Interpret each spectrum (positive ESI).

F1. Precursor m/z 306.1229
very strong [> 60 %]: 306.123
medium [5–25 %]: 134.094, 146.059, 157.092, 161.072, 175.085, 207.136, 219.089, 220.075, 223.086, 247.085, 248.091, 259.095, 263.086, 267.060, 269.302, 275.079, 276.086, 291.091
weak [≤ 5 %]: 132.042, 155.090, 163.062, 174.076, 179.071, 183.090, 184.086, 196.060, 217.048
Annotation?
Mass differences fit CH5N to 275.079. Formula: undetermined. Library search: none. tR 243 s.

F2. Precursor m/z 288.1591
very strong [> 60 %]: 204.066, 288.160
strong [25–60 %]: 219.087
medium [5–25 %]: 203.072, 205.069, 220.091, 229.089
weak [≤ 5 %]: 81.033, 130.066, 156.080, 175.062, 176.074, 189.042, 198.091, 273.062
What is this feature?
Ion C17H22NO3+, likely [M+H]+ of C17H21NO3; structure open. Confidence 0.83. tR 233 s.
Peak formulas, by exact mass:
  288.160 = C17H22NO3+ precursor
  204.066 = C11H10NO3+

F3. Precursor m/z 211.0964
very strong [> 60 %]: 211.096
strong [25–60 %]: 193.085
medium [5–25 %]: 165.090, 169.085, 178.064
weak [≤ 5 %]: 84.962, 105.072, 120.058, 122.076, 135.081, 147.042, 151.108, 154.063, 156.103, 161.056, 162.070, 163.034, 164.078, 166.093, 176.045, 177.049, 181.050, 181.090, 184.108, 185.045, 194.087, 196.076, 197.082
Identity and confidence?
Ion C11H15O4+, likely [M+H]+ of C11H14O4; structure open. This scan alone may not settle the call. Confidence 0.90. tR 227 s.
Peak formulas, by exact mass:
  211.096 = C11H15O4+ precursor
  193.085 = C11H13O3+
  181.050 = C9H9O4+
  169.085 = C9H13O3+
  165.090 = C10H13O2+
  135.081 = C9H11O+
Ranked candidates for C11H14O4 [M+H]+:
  Methylxanthoxylin, COc1cc(OC)c(C(C)=O)c(O)c1C (0.32)
  Bancroftinone, COc1cc(O)c(C(C)=O)c(OC)c1C (0.14)
  Dehydromadisone, CCc1c(O)cc(OC)c(C(C)=O)c1O (0.03)
  none of these (0.51)

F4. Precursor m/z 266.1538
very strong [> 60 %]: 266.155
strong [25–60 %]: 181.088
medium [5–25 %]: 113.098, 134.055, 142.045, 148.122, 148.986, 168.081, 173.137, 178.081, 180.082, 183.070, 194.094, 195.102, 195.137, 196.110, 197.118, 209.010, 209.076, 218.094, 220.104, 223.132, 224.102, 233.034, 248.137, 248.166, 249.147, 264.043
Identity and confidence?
Low-mass fragments fit 168.081 C12H10N+. Formula: undetermined. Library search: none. tR 241 s.

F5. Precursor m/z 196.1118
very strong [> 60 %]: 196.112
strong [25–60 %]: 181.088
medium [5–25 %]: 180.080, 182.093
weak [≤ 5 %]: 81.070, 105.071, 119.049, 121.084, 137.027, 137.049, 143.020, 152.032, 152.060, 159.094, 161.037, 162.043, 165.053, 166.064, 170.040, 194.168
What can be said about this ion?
Ion C14H14N+, likely [M+H]+ of C14H13N; structure open. This scan alone may not settle the call. Confidence 0.76. tR 241 s.
Peak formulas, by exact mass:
  196.112 = C14H14N+ precursor
  181.088 = C13H11N+•
  180.080 = C13H10N+

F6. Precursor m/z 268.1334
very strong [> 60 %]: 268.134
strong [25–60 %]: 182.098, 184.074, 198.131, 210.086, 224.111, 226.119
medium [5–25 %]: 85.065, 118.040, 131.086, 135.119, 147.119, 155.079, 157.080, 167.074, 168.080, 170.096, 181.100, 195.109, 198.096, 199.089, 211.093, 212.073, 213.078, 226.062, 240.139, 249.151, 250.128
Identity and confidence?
Mass differences fit CO to 240.139. Low-mass fragments fit 170.096 C12H12N+, 85.065 C5H9O+. Formula: undetermined. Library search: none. tR 237 s.

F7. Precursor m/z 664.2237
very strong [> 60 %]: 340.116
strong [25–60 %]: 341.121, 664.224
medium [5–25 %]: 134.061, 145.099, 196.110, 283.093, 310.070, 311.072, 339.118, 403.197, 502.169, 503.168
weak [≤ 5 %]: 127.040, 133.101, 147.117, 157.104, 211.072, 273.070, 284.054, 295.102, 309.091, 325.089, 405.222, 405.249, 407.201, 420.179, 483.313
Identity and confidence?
Mass differences fit C6H10O5 to 502.169, C12H20O10 to 340.116. Formula: undetermined. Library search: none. tR 240 s.

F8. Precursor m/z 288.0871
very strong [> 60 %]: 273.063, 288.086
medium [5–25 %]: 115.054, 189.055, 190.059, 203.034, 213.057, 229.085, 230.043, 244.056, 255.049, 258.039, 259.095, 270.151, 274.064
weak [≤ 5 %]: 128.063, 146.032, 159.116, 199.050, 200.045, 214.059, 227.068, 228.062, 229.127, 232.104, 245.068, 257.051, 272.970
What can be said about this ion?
Best ion formula, uncertain: C15H14NO5+. Confidence 0.69. tR 217 s.
Peak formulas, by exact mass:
  288.086 = C15H14NO5+ precursor
  273.063 = C14H11NO5+•
  258.039 = C13H8NO5+
  229.085 = C14H13O3+
  203.034 = C11H7O4+
  189.055 = C11H9O3+
  115.054 = C9H7+
Ranked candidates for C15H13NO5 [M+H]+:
  Citrusinine II, COc1c(O)cc(O)c2c(=O)c3cccc(O)c3n(C)c12 (0.31)
  Grandisine III, COc1c(O)ccc2c(=O)c3c(O)cc(O)cc3n(C)c12 (0.06)
  none of these (0.63)

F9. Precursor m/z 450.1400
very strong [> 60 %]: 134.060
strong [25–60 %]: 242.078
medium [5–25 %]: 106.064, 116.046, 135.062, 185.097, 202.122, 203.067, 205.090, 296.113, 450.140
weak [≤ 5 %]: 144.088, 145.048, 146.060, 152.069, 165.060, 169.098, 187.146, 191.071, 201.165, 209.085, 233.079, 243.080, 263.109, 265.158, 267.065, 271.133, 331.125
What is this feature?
Ion C21H24NO10+, likely [M+H]+ of C21H23NO10; structure open. This scan alone may not settle the call. Confidence 0.88. tR 227 s.
Peak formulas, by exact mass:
  450.140 = C21H24NO10+ precursor
  296.113 = C14H18NO6+
  242.078 = C11H14O6+•
  202.122 = C13H16NO+
  134.060 = C8H8NO+
  106.064 = C7H8N+

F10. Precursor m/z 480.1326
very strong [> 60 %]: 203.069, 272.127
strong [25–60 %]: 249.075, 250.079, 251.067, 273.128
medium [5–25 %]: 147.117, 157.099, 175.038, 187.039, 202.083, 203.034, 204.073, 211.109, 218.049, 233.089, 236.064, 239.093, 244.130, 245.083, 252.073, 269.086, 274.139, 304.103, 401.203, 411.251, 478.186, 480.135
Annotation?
Low-mass fragments fit 147.117 C11H15+. Formula: undetermined. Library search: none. tR 242 s.

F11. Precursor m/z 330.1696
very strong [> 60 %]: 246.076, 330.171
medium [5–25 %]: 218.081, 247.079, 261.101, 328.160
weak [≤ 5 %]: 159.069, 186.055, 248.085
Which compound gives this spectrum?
Best ion formula, uncertain: C19H24NO4+. Confidence 0.88. tR 261 s.
Peak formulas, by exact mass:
  330.171 = C19H24NO4+ precursor
  246.076 = C13H12NO4+
  218.081 = C12H12NO3+

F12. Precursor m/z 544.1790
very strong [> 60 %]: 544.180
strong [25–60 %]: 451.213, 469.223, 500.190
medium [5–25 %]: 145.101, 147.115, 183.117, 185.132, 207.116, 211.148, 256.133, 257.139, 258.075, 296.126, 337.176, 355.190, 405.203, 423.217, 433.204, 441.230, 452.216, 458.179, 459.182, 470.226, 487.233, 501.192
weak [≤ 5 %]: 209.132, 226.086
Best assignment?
Ion C25H31NNaO11+, likely [M+Na]+ of C25H31NO11; structure open. This ion alone may not settle the call. Confidence 0.72. tR 219 s.
Peak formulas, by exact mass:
  544.180 = C25H31NNaO11+ precursor
  500.190 = C24H31NNaO9+
  458.179 = C22H29NNaO8+
  355.190 = C22H27O4+
  337.176 = C20H26NaO3+
  258.075 = C14H12NO4+
  256.133 = C16H18NO2+
  226.086 = C14H12NO2+
  211.148 = C16H19+
  209.132 = C16H17+
  207.116 = C16H15+
  185.132 = C14H17+
  183.117 = C14H15+
  145.101 = C11H13+

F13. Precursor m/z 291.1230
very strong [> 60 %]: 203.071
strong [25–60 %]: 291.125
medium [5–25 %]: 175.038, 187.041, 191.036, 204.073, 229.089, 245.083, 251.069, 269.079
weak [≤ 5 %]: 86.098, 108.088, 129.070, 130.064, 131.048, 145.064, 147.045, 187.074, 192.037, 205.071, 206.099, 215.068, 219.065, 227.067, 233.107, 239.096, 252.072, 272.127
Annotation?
Best ion formula, uncertain: C16H19O5+. This scan alone may not settle the call. Confidence 0.86. tR 236 s.
Peak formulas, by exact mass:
  291.125 = C16H19O5+ precursor
  203.071 = C12H11O3+
  175.038 = C10H7O3+
  131.048 = C9H7O+

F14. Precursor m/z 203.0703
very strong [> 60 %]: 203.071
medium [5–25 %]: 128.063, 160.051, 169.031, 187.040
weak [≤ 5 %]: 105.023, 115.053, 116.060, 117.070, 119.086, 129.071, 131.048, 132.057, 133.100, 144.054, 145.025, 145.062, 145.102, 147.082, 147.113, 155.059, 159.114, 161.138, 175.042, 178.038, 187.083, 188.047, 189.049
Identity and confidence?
Best ion formula, uncertain: C12H11O3+. This scan alone may not settle the call. tR 230 s.

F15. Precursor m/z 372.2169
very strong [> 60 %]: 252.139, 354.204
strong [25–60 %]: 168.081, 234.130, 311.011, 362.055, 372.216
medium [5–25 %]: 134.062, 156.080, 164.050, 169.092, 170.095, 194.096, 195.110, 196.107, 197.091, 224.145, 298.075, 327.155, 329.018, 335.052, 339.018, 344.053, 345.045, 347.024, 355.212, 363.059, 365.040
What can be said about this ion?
Best ion formula, uncertain: C22H30NO4+. tR 250 s.

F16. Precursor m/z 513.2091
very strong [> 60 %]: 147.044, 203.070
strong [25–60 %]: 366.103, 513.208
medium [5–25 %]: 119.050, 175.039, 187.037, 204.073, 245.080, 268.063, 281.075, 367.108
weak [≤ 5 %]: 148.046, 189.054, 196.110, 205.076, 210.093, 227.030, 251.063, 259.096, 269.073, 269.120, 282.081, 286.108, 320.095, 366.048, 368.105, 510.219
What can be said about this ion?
Best ion formula, uncertain: C26H34NaO9+. This scan alone may not settle the call. Confidence 0.82. tR 261 s.
Peak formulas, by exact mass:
  513.208 = C26H34NaO9+ precursor
  245.080 = C14H13O4+
  203.070 = C12H11O3+
  175.039 = C10H7O3+
  147.044 = C9H7O2+
  119.050 = C8H7O+

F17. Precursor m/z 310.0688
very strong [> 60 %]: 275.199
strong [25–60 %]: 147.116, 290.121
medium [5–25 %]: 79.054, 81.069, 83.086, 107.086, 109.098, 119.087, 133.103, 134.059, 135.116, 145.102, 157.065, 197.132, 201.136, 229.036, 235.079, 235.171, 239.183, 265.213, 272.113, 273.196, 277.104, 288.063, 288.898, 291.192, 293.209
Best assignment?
Low-mass fragments fit 107.086 C8H11+, 83.086 C6H11+, 79.054 C6H7+. Formula: undetermined. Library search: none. tR 251 s.

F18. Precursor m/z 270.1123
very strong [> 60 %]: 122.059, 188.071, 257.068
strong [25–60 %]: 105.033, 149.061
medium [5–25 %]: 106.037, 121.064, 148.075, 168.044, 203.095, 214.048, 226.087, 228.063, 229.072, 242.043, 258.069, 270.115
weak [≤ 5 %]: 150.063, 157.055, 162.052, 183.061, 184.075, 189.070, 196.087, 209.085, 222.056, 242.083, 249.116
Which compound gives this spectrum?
Ion C16H16NO3+, likely [M+H]+ of C16H15NO3; structure open. Confidence 0.78. tR 262 s.
Peak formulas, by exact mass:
  226.087 = C14H12NO2+
  189.070 = C15H9+
  188.071 = C11H10NO2+
  184.075 = C12H10NO+
  168.044 = C11H6NO+
  148.075 = C9H10NO+
  122.059 = C7H8NO+
  121.064 = C8H9O+
  105.033 = C7H5O+

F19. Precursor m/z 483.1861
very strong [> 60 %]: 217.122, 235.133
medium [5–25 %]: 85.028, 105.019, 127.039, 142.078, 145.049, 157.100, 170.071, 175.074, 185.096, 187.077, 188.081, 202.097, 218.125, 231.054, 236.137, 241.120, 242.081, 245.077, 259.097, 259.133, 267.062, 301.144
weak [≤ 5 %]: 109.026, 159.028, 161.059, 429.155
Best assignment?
Ion C23H31O11+, likely [M+H]+ of C23H30O11; structure open. Confidence 0.85. tR 227 s.
Peak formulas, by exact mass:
  429.155 = C23H25O8+
  259.133 = C16H19O3+
  259.097 = C15H15O4+
  235.133 = C14H19O3+
  217.122 = C14H17O2+
  202.097 = C13H14O2+•
  185.096 = C13H13O+
  175.074 = C11H11O2+
  161.059 = C10H9O2+
  159.028 = C6H7O5+
  157.100 = C12H13+
  145.049 = C6H9O4+
  127.039 = C6H7O3+
  85.028 = C4H5O2+

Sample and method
Sample origin: Citrus sinensis
Mass spectrometer: maXis 4G
Study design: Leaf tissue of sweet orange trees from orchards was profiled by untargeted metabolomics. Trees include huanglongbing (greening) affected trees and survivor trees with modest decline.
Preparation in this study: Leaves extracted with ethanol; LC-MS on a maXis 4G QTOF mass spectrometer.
Material: leaf
Method: maXis 4G LC-MS
Extract: ethanol
Title: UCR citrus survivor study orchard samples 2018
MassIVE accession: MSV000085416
